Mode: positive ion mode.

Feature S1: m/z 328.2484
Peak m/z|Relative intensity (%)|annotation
158.118|100|C8H16NO2+
159.121|74|
176.128|53|C8H18NO3+
177.131|42|
140.107|35|C8H14NO+
141.110|24|
311.241|20|
95.085|8|C7H11+
99.080|7|C6H11O+
81.070|7|C6H9+
69.070|7|C5H9+
141.091|6|C8H13O2+
123.080|6|C8H11O+
98.060|5|C5H8NO+
124.084|5|
98.096|5|C6H12N+
142.094|5|
96.089|4|
136.120|3|
247.133|3|
100.084|3|
107.085|3|
Result: Tentatively CC(C)CC1NC(=O)CCCCCCCC(C)OC(=O)CC1O or a related isomer (C18H33NO4, [M+H]+). Estimated probability 0.60. tR 512 s.

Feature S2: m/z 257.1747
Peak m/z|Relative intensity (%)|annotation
147.117|100|C11H15+
193.122|77|C12H17O2+ loss of C2H8O2
175.112|74|C12H15O+ loss of C2H10O3
157.101|43|C12H13+
197.096|36|
105.070|34|C8H9+
197.132|34|
119.085|31|C9H11+
133.101|30|C10H13+
165.127|30|C11H17O+ loss of C3H8O3
225.148|29|C13H21O3+ loss of CH4O
169.101|29|C13H13+ loss of CH12O4
81.070|29|C6H9+
183.117|26|
91.054|21|C7H7+
97.064|20|C6H9O+
229.122|19|
211.112|18|
155.085|17|C12H11+
95.085|17|C7H11+
109.065|17|C7H9O+
93.070|16|C7H9+
Result: Ion C14H25O4+, likely [M+H]+ of C14H24O4; structure open. Estimated probability 0.80. tR 472 s.

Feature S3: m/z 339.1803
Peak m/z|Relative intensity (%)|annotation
307.155|100|
233.081|97|
279.139|91|
261.149|91|
219.138|66|C14H19O2+
219.102|66|C13H15O3+
243.138|59|C16H19O2+ loss of C2H8O4
247.097|58|
289.144|57|
69.033|56|C4H5O+
173.096|55|C12H13O+
201.091|53|
265.123|51|
83.049|49|C5H7O+
205.086|49|C12H13O3+
233.154|47|C15H21O2+
237.128|47|C17H17O+
177.091|46|C11H13O2+
149.096|46|C10H13O+
229.123|44|C15H17O2+
133.101|44|C10H13+
247.133|44|
Result: Ion C18H27O6+, likely [M+H]+ of C18H26O6; structure open. Estimated probability 0.91. tR 508 s.

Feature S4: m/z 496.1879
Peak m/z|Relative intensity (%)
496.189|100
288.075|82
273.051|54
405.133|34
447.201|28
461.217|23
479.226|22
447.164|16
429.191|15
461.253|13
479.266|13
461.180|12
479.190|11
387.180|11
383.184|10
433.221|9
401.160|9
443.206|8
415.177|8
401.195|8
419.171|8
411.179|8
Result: No formula scored well. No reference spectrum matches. tR 520 s.

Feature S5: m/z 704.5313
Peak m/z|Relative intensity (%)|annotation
510.488|100|C32H64NO3+
528.498|52|C32H66NO4+
284.295|18|C18H38NO+
266.284|16|C18H36N+
244.227|10|C14H30NO2+
492.477|8|C32H62NO2+
686.519|5|C38H72NO9+ loss of H2O
95.085|3|
109.101|2|
81.070|2|
Result: Tentatively Alpha-Galactouronosylceramide II, CCCCCCCCCCCCCCCC(O)C(COC1OC(C(=O)O)C(O)C(O)C1O)NC(=O)C(O)CCCCCCCCCCCC or a related isomer (C38H73NO10, [M+H]+). Class: Sphingolipids. Estimated probability 0.70. tR 529 s.
Chance of each structure for C38H73NO10 [M+H]+: Alpha-Galactouronosylceramide II, CCCCCCCCCCCCCCCC(O)C(COC1OC(C(=O)O)C(O)C(O)C1O)NC(=O)C(O)CCCCCCCCCCCC: 0.70; something else: 0.30

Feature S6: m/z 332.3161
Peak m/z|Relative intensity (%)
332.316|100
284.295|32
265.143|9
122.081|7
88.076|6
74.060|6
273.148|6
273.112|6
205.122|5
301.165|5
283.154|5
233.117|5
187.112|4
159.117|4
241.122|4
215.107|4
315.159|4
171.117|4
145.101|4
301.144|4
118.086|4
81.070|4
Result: Tentative composition C19H42NO3+. tR 520 s.

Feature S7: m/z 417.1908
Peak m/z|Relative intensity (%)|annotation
417.190|100|C23H29O7+ precursor
385.164|22|C22H25O6+ loss of CH4O
357.169|19|C21H25O5+ loss of C2H4O2
399.180|19|C23H27O6+ loss of H2O
339.159|18|C21H23O4+ loss of C2H6O3
297.148|14|C19H21O3+
399.216|14|
371.185|13|C22H27O5+ loss of CH2O2
325.143|12|C20H21O4+ loss of C3H8O3
311.164|11|C20H23O3+
357.133|11|C20H21O6+ loss of C3H8O
283.132|11|C18H19O3+
385.128|10|
311.128|10|C19H19O4+
367.154|10|C22H23O5+ loss of CH6O2
269.117|9|C17H17O3+
265.122|9|C18H17O2+
385.201|9|
339.195|9|C22H27O3+ loss of CH2O4
279.138|9|C19H19O2+
343.154|8|C20H23O5+ loss of C3H6O2
325.180|8|C21H25O3+ loss of C2H4O4
Result: Ion formula C23H29O7+; adduct and structure open. A better scan would help confirm this. Estimated probability 0.98. tR 489 s.

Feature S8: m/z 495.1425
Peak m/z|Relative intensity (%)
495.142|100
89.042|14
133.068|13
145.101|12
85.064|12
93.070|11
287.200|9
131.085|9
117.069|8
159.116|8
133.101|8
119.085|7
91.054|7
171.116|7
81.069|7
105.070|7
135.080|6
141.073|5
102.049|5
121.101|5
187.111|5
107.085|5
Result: By mass alone: 171.116 C13H15+, 159.116 C12H15+, 145.101 C11H13+, 135.080 C9H11O+, 133.101 C10H13+, 131.085 C10H11+, 121.101 C9H13+, 119.085 C9H11+, 117.069 C9H9+, 107.085 C8H11+, 105.070 C8H9+, 93.070 C7H9+, 91.054 C7H7+, 85.064 C5H9O+, 81.069 C6H9+. Commonly read as 91.054 (benzyl or tropylium), though other structures fit. Formula candidates: C22H27N2O9S+ (score 0.08, explains 100%). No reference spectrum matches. tR 460 s.

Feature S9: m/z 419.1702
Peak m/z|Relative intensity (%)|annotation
419.169|100|C22H27O8+ precursor
401.196|23|
359.149|22|C20H23O6+ loss of C2H4O2
387.144|19|C21H23O7+ loss of CH4O
341.138|18|C20H21O5+ loss of C2H6O3
387.181|18|
299.128|17|C18H19O4+
281.117|16|C18H17O3+
341.175|15|C21H25O4+ loss of CH2O4
401.159|15|C22H25O7+ loss of H2O
313.143|14|C19H21O4+
327.122|14|C19H19O5+ loss of C3H8O3
359.185|13|
369.169|13|
327.159|13|C20H23O4+ loss of C2H4O4
239.106|12|C16H15O2+
267.138|12|C18H19O2+
289.293|11|
281.154|11|C19H21O2+
271.133|11|C17H19O3+
369.133|10|C21H21O6+ loss of CH6O2
345.170|10|C20H25O5+ loss of C2H2O3
Result: Ion formula C22H27O8+; adduct and structure open. Possibly formed in the source. Estimated probability 1.00. tR 451 s.

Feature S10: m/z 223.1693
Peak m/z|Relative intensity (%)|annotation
149.023|100|
121.101|48|C9H13+
107.085|47|C8H11+
163.112|47|C11H15O+ loss of C3H8O
223.169|46|C14H23O2+ precursor
93.070|43|C7H9+
180.093|36|
149.096|33|C10H13O+ loss of C4H10O
135.080|33|C9H11O+ loss of C5H12O
208.088|33|
81.070|32|C6H9+
145.101|30|C11H13+ loss of C3H10O2
95.085|28|C7H11+
163.075|27|
135.117|26|C10H15+ loss of C4H8O2
165.070|26|
121.065|25|C8H9O+
195.117|25|
97.065|23|C6H9O+
119.085|22|C9H11+
79.054|21|C6H7+
105.070|21|C8H9+
Result: Ion C14H23O2+, likely [M+H]+ of C14H22O2; structure open. Estimated probability 0.82. tR 523 s.

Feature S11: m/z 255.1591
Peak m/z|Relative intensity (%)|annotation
195.116|100|
107.085|98|C8H11+
167.143|95|C11H19O+ loss of C3H4O3
135.080|84|C9H11O+
209.132|56|
93.069|55|C7H9+
195.080|51|
227.106|51|
181.101|50|
81.069|49|C6H9+
95.085|49|C7H11+
195.101|49|C11H15O3+ loss of C3H8O
227.142|48|
121.101|48|C9H13+
83.049|46|C5H7O+
213.127|44|
167.085|43|C13H11+ loss of CH12O4
209.095|41|
69.070|40|C5H9+
163.075|40|
237.127|39|
213.090|36|
Result: Ion formula C14H23O4+; adduct and structure open. Estimated probability 0.99. tR 489 s.

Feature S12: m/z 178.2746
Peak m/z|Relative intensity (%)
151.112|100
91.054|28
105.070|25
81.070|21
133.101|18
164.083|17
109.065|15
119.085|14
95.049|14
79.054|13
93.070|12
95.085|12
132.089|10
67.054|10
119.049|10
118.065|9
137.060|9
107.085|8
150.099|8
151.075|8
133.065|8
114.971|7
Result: No formula scored well. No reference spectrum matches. tR 455 s.

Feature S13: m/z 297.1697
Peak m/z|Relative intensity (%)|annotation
187.111|100|C13H15O+
169.101|82|C13H13+
145.101|55|C11H13+
237.127|52|
177.091|41|C11H13O2+
205.086|38|
205.122|38|C13H17O2+ loss of C3H8O3
219.138|38|C14H19O2+ loss of C2H6O3
223.112|35|
159.117|34|C12H15+
247.133|34|C15H19O3+ loss of CH6O2
237.112|33|C13H17O4+ loss of C3H8O
209.132|32|
237.091|32|
195.117|31|C15H15+
109.065|28|C7H9O+
209.096|28|C15H13O+ loss of CH12O4
191.106|27|C12H15O2+
233.117|27|C14H17O3+ loss of C2H8O2
265.143|27|C15H21O4+ loss of CH4O
93.070|25|C7H9+
107.085|25|C8H11+
Result: Ion C16H25O5+, likely [M+H]+ of C16H24O5; structure open. Estimated probability 0.85. tR 481 s.

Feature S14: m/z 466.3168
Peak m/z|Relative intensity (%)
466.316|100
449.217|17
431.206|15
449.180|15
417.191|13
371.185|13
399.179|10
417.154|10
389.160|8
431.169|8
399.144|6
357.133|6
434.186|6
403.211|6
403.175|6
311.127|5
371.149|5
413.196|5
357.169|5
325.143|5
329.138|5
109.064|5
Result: Tentative composition C26H44NO6+. The call may need more than this one scan. tR 486 s.

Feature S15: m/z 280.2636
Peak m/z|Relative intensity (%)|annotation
280.263|100|C18H34NO+ precursor
81.069|11|C6H9+
95.085|11|C7H11+
67.054|10|C5H7+
69.070|9|C5H9+
83.085|7|C6H11+
250.253|7|C17H32N+ loss of CH2O
79.054|7|C6H7+
93.069|6|C7H9+
109.101|5|C8H13+
262.253|5|C18H32N+ loss of H2O
56.049|5|C3H6N+
91.054|4|C7H7+
82.065|4|C5H8N+
121.101|4|C9H13+
119.085|4|C9H11+
97.101|4|C7H13+
107.085|4|C8H11+
105.070|4|C8H9+
100.075|3|C5H10NO+
133.101|3|C10H13+
68.049|3|C4H6N+
Result: Tentatively the lipid SPB 18:2;O2 (C18H35NO2, [M+H-H2O]+). Estimated probability 0.65. tR 499 s.

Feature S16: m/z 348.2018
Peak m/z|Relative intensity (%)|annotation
113.059|100|C6H9O2+
114.063|55|
289.143|30|
229.122|27|C15H17O2+
271.133|25|
243.138|23|
317.138|22|
317.175|20|
331.190|20|
257.117|19|
215.106|18|C14H15O2+
173.096|17|C12H13O+
187.112|15|C13H15O+
299.128|15|
331.154|14|
275.127|14|
211.112|13|
303.159|13|
289.180|13|
201.127|13|C14H17O+
171.117|13|C13H15+
107.085|13|C8H11+
Result: Tentative composition C16H30NO7+. This ion alone may not settle the call. Estimated probability 0.71. tR 506 s.

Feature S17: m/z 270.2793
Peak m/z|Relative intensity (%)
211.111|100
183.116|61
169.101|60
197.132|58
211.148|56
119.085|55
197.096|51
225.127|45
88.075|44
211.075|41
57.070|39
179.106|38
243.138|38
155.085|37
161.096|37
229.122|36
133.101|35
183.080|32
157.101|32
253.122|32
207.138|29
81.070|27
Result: Tentative composition C17H36NO+. A better scan would help confirm this. Much of the strong signal is not assigned to this ion. tR 497 s.

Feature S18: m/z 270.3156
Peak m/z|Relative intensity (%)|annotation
62.060|100|
57.070|76|C4H9+
71.085|55|C5H11+
85.101|29|C6H13+
159.193|13|
160.197|7|
213.127|7|
213.091|6|
111.044|5|
158.190|5|C10H24N+
254.284|5|C17H36N+ loss of CH4
58.065|4|C3H8N+
245.117|4|
185.132|4|
185.096|4|
177.127|4|
171.117|4|
205.122|4|
113.059|3|
199.075|3|
104.070|3|
157.101|3|
Result: Ion formula C18H40N+; adduct and structure open. Class: Organonitrogen compounds. Estimated probability 0.99. tR 512 s.

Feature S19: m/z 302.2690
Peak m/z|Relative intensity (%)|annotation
302.268|100|C17H36NO3+ precursor
116.070|64|C5H10NO2+
102.055|26|C4H8NO2+
243.101|6|
243.137|6|
57.070|6|C4H9+
215.106|5|
120.065|5|C4H10NO3+
240.268|4|C16H34N+ loss of CH2O3
285.148|4|
73.028|4|C3H5O2+
157.101|4|
229.122|4|
284.258|4|C17H34NO2+ loss of H2O
71.085|4|C5H11+
229.086|4|
107.085|3|C8H11+
84.080|3|C5H10N+
183.117|3|
242.125|3|
105.070|3|C8H9+
199.112|3|
Result: [M+H]+ of C17H35NO3; probably CCCCCCCCCCCCCNC(C(=O)O)C(C)O or a near isomer. Estimated probability 0.80. tR 488 s.
Chance of each structure for C17H35NO3 [M+H]+: CCCCCCCCCCCCCNC(C(=O)O)C(C)O: 0.40; something else: 0.60

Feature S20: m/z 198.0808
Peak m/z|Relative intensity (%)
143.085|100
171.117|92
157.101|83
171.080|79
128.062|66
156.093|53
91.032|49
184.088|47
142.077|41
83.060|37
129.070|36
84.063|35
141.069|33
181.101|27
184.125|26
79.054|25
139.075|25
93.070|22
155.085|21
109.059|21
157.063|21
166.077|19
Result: Tentative composition C7H12N5S+. Much of the strong signal is not assigned to this ion. tR 446 s.

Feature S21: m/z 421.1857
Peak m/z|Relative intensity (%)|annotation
421.184|100|C22H29O8+ precursor
389.159|29|C21H25O7+ loss of CH4O
361.161|28|
283.133|26|C18H19O3+
303.897|26|
343.154|26|C20H23O5+ loss of C2H6O3
403.175|25|C22H27O7+ loss of H2O
371.149|24|C21H23O6+ loss of CH6O2
329.138|23|C19H21O5+ loss of C3H8O3
403.212|21|
311.128|19|C19H19O4+
315.159|18|C19H23O4+
269.117|18|C17H17O3+
343.190|17|C21H27O4+ loss of CH2O4
301.143|17|C18H21O4+
255.138|16|C17H19O2+
325.143|15|C20H21O4+ loss of C2H8O4
297.148|15|C19H21O3+
375.180|15|C21H27O6+ loss of CH2O2
255.101|14|C16H15O3+
241.122|14|C16H17O2+
297.112|13|
Result: Ion C22H29O8+, likely [M+H]+ of C22H28O8; structure open. Estimated probability 0.82. tR 480 s.

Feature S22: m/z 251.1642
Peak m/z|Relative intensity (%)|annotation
251.164|100|C15H23O3+ precursor
95.085|85|C7H11+
81.070|73|C6H9+
151.075|69|C9H11O2+
109.101|53|C8H13+
67.054|52|C5H7+
111.044|43|C6H7O2+
125.060|41|C7H9O2+
121.101|40|C9H13+
93.070|37|C7H9+
107.085|35|C8H11+
145.101|33|C11H13+
135.117|30|C10H15+
131.085|29|C10H11+
119.085|29|C9H11+
149.096|28|C10H13O+
97.065|27|C6H9O+
191.107|27|C12H15O2+ loss of C3H8O
83.049|26|C5H7O+
177.091|25|C11H13O2+ loss of C4H10O
57.033|23|C3H5O+
79.054|23|C6H7+
Result: Ion formula C15H23O3+; adduct and structure open. A better scan would help confirm this. Estimated probability 0.98. tR 535 s.

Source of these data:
Instrument: Orbitrap Fusion Lumos
Material: marine dissolved organic matter
Method: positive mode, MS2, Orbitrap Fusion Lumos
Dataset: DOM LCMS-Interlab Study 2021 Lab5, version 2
